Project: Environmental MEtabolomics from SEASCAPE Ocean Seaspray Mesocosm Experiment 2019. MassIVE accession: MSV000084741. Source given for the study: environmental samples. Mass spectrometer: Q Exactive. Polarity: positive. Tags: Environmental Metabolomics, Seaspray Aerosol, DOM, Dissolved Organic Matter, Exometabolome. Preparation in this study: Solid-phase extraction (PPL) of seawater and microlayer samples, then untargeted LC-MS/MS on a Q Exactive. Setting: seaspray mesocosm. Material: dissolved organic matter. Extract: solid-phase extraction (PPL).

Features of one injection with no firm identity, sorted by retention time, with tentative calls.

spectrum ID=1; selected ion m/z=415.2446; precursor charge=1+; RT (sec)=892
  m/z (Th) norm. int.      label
   55.0540         16    C4H7+
   57.0696         17    C4H9+
   83.0852         21   C6H11+
   98.9838         43   H4O4P+
  101.0957         27  C6H13O+
  124.9993         24 C2H6O4P+
  143.0101        100 C2H8O5P+
  199.0725         44 C6H16O5P+
  217.1042         63
  243.0990         33 C8H20O6P+ (C10H20O2 lost)
END
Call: C18H40O8P+; most likely C18H39O8P as [M+H]+. No structure assigned. Confidence 0.98.
Chance of each structure for C18H39O8P [M+H]+: bis(2-butoxyethyl) 2-(3-hydroxybutoxy)ethyl phosphate, CCCCOCCOP(=O)(OCCOCCCC)OCCOCCC(C)O: 0.18; bis(2-butoxyethyl) 2-(4-hydroxybutoxy)ethyl phosphate, CCCCOCCOP(=O)(OCCOCCCC)OCCOCCCCO: 0.10; bis(2-butoxyethyl) 2-(2-hydroxybutoxy)ethyl phosphate, CCCCOCCOP(=O)(OCCOCCCC)OCCOCC(O)CC (in silico): 0.05; not listed: 0.67

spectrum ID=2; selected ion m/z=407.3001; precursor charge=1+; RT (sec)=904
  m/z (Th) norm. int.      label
   57.0333        100   C3H5O+
   59.0489         51   C3H7O+
   81.0697         26    C6H9+
   97.0648         18   C6H9O+
   99.0803         29  C6H11O+
  115.0752         53 C6H11O2+
  119.0856         14   C9H11+
  157.1220         28 C9H17O2+
  287.1614         14
  347.1833         19
END
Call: Tentatively C=CCOCC(C)OCC(C)OCC(C)OCC(C)OCC(C)OCC(C)O (C21H42O7, [M+H]+). Class: Organooxygen compounds. Confidence 0.51.
Chance of each structure for C21H42O7 [M+H]+: C=CCOCC(C)OCC(C)OCC(C)OCC(C)OCC(C)OCC(C)O: 0.51; not listed: 0.49

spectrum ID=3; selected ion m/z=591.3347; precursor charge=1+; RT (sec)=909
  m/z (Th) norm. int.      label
  149.0231          8  C8H5O3+
  447.2921         46 C21H44NaO8+ (C6H8O4 lost)
  519.3129        100 C24H48NaO10+ (C3H4O2 lost)
  591.3337         22 C27H52NaO12+ precursor
END
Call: Tentative composition C27H52NaO12+. Confidence 0.53.

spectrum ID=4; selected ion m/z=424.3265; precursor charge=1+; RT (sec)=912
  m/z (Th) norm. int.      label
   57.0333        100   C3H5O+
   59.0489         31   C3H7O+
   79.0535          7    C6H7+
   81.0696         20    C6H9+
   97.0645         13   C6H9O+
   99.0802         39  C6H11O+
  115.0752         84 C6H11O2+
  117.0909         20 C6H13O2+
  157.1222         85 C9H17O2+
  217.1227          6 C14H17O2+
END
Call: Tentatively C=CCOCC(C)OCC(C)OCC(C)OCC(C)OCC(C)OCC(C)O (C21H42O7, [M+NH4]+). Class: Organooxygen compounds. Confidence 0.62.
Chance of each structure for C21H42O7 [M+NH4]+: C=CCOCC(C)OCC(C)OCC(C)OCC(C)OCC(C)OCC(C)O: 0.62; C=CCOC(C)COC(C)COC(C)COC(C)COC(C)COC(C)CO (in silico): 0.03; not listed: 0.35

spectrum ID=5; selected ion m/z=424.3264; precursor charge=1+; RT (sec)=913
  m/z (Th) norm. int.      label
   57.0333        100   C3H5O+
   59.0490         30   C3H7O+
   75.0439          9  C3H7O2+
   81.0696         23    C6H9+
   97.0645         15   C6H9O+
   99.0801         42  C6H11O+
  109.1007          5   C8H13+
  115.0751         76 C6H11O2+
  117.0906         13 C6H13O2+
  157.1221         83 C9H17O2+
END
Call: Tentatively C=CCOCC(C)OCC(C)OCC(C)OCC(C)OCC(C)OCC(C)O (C21H42O7, [M+NH4]+). Class: Organooxygen compounds. Confidence 0.62.
Chance of each structure for C21H42O7 [M+NH4]+: C=CCOCC(C)OCC(C)OCC(C)OCC(C)OCC(C)OCC(C)O: 0.62; C=CCOC(C)COC(C)COC(C)COC(C)COC(C)COC(C)CO (in silico): 0.03; not listed: 0.35

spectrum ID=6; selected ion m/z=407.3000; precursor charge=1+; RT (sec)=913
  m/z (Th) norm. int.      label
   57.0333        100   C3H5O+
   59.0490         44   C3H7O+
   75.0435          8  C3H7O2+
   81.0695         29    C6H9+
   97.0646         23   C6H9O+
   99.0802         35  C6H11O+
  115.0750         63 C6H11O2+
  117.0904         11 C6H13O2+
  157.1222         49 C9H17O2+
  371.2411         21
END
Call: Tentatively C=CCOCC(C)OCC(C)OCC(C)OCC(C)OCC(C)OCC(C)O (C21H42O7, [M+H]+). Class: Organooxygen compounds. Confidence 0.54.
Chance of each structure for C21H42O7 [M+H]+: C=CCOCC(C)OCC(C)OCC(C)OCC(C)OCC(C)OCC(C)O: 0.54; not listed: 0.46

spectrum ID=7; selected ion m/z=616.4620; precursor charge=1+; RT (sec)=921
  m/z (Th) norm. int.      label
   57.0333          9   C3H5O+
   59.0489        100   C3H7O+
  104.1067          5
  115.0755         13 C6H11O2+
  117.0909         71 C6H13O2+
  175.1326          9 C9H19O3+
  248.1399          5
END
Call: Likely PPG (10), CC(O)COC(C)COC(C)COC(C)COC(C)COC(C)COC(C)COC(C)COC(C)COC(C)CO (C30H62O11, [M+NH4]+). Class: Organooxygen compounds. Confidence 0.79.
Chance of each structure for C30H62O11 [M+NH4]+: PPG (10), CC(O)COC(C)COC(C)COC(C)COC(C)COC(C)COC(C)COC(C)COC(C)COC(C)CO: 0.79; CC(O)COC(C)COC(C)COC(C)COC(C)COCC(C)OCC(C)OCC(C)OCC(C)OCC(C)O: 0.06; not listed: 0.15

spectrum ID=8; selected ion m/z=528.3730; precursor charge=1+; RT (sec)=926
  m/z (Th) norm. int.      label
   59.0490          5   C3H7O+
   73.0645         79   C4H9O+
   87.0437         13  C4H7O2+
  145.0858        100 C7H13O3+
END
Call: C25H54NO10+; most likely C25H50O10 as [M+NH4]+. No structure assigned. Confidence 0.84.

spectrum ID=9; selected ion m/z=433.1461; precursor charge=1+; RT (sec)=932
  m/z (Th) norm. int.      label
   73.0644          3   C4H9O+
  109.1007          3   C8H13+
  119.0848          3   C9H11+
  133.1008          3  C10H13+
  143.0704          8 C7H11O3+
  149.0229          3  C8H5O3+
  167.0679         14 C7H12NaO3+
  289.0677         14 C13H14NaO6+ (C7H12O3 lost)
  333.0946         18 C15H18NaO7+ (C5H8O2 lost)
  433.1463        100 C20H26NaO9+ precursor
END
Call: Tentative composition C20H26NaO9+. Confidence 0.66.

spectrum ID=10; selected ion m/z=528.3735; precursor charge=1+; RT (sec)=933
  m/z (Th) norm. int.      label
   73.0645         83   C4H9O+
   87.0438         11  C4H7O2+
  145.0857        100 C7H13O3+
END
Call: C25H54NO10+; most likely C25H50O10 as [M+NH4]+. No structure assigned. Confidence 0.84.

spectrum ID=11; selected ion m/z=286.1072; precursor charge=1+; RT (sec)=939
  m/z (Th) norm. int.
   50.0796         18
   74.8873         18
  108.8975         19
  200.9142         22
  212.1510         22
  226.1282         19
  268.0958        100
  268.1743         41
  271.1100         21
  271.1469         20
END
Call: Tentatively Coumarin 343, O=C(O)c1cc2cc3c4c(c2oc1=O)CCCN4CCC3 (C16H15NO4, [M+H]+).

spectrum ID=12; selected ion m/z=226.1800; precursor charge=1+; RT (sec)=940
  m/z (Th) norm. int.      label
  142.1226          7 C8H16NO+ (C5H8O lost)
  170.1175          4 C9H16NO2+ (C4H8 lost)
  198.1852        100 C12H24NO+ (CO lost)
  226.1802         48 C13H24NO2+ precursor
END
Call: [M+H-H2O]+ of C13H25NO3; a weak lead is 5-(dibutylamino)-5-oxopentanoic acid, CCCCN(CCCC)C(=O)CCCC(=O)O or something close to it. Class: Fatty Acyls. Confidence 0.52.
Chance of each structure for C13H25NO3 [M+H-H2O]+: 5-(dibutylamino)-5-oxopentanoic acid, CCCCN(CCCC)C(=O)CCCC(=O)O: 0.33; 5-[bis(2-methylpropyl)amino]-5-oxopentanoic acid, CC(C)CN(CC(C)C)C(=O)CCCC(=O)O: 0.06; not listed: 0.61

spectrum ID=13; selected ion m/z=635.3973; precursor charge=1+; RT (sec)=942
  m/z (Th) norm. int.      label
   89.0592          6  C4H9O2+
  149.0226          5  C8H5O3+
  159.1167         17  C12H15+
  160.1199          9
  563.3762        100
  635.3972         58 C30H60NaO12+ precursor
END
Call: C30H60NaO12+; most likely C30H60O12 as [M+Na]+. No structure assigned. A better scan would help confirm this. Confidence 0.87.

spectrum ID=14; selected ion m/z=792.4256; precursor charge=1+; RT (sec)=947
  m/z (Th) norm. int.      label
  375.2002        100
  376.2039         18
  380.1942         22 C20H27N3NaO3+
  398.2046         21
  511.2884         13
  522.2679         24
  523.2719         10
  568.2728         10
  661.3307         14 C33H46N6NaO7+ (C6H13NO2 lost)
  679.3429         19
END
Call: C39H59N7NaO9+; most likely C39H59N7O9 as [M+Na]+. No structure assigned. Confidence 0.81.

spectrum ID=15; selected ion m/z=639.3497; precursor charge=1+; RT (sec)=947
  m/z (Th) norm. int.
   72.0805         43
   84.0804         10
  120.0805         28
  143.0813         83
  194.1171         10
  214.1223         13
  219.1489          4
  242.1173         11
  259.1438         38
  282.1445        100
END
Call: Small ions: 143.0813 C6H11N2O2+, 120.0805 C8H10N+, 84.0804 C5H10N+, 72.0805 C4H10N+. Often a marker: 120.0805 (phenylalanine immonium); isomers are possible. Candidate ion formulas, none certain: C33H47N6O7+ 0.11.
